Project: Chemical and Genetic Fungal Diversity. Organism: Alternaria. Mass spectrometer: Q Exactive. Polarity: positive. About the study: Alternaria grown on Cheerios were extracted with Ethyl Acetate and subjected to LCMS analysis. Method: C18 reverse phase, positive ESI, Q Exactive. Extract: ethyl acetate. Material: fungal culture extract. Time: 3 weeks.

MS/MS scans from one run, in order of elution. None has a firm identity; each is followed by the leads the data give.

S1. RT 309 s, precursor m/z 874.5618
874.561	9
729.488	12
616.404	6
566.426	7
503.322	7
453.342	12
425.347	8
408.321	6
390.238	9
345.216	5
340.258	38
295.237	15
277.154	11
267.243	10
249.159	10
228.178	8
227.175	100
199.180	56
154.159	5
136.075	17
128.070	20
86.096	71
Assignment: Best ion formula, uncertain: C45H76N7O10+.
Annotated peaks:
  86.096 = C5H12N+
  128.070 = C6H10NO2+
  136.075 = C8H10NO+
  154.159 = C10H20N+
  199.180 = C11H23N2O+
  227.175 = C12H23N2O2+
  249.159 = C14H21N2O2+
  267.243 = C16H31N2O+
  277.154 = C15H21N2O3+
  295.237 = C17H31N2O2+
  340.258 = C18H34N3O3+
  345.216 = C20H29N2O3+
  390.238 = C21H32N3O4+
  408.321 = C23H42N3O3+
  425.347 = C23H45N4O3+
  729.488 = C39H65N6O7+
  874.561 = C45H76N7O10+ (precursor)

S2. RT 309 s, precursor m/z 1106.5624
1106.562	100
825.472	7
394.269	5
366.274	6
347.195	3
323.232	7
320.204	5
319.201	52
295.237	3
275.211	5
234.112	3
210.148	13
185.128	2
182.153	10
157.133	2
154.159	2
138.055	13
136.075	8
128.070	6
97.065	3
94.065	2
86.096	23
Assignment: Best ion formula, uncertain: C56H80N7O16+.
Annotated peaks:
  86.096 = C5H12N+
  97.065 = C6H9O+
  128.070 = C6H10NO2+
  136.075 = C8H10NO+
  138.055 = C7H8NO2+
  182.153 = C11H20NO+
  185.128 = C9H17N2O2+
  210.148 = C12H20NO2+
  234.112 = C13H16NO3+
  275.211 = C17H27N2O+
  295.237 = C17H31N2O2+
  319.201 = C18H27N2O3+
  323.232 = C18H31N2O3+
  347.195 = C19H27N2O4+
  366.274 = C20H36N3O3+
  394.269 = C21H36N3O4+
  1106.562 = C56H80N7O16+ (precursor)

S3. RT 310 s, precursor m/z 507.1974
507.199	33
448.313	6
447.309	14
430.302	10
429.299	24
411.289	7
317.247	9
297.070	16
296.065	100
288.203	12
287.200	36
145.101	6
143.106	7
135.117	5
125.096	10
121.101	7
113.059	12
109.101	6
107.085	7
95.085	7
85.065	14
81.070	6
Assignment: Likely formula C27H32O8 ([M+Na]+, ion C27H32NaO8+). Another ion of the same compound would help confirm this.
Annotated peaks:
  81.070 = C6H9+
  85.065 = C5H9O+
  95.085 = C7H11+
  107.085 = C8H11+
  109.101 = C8H13+
  113.059 = C6H9O2+
  121.101 = C9H13+
  125.096 = C8H13O+
  135.117 = C10H15+
  143.106 = C8H15O2+
  145.101 = C11H13+
  287.200 = C19H27O2+
  296.065 = C15H13NaO5+•
  507.199 = C27H32NaO8+ (precursor)
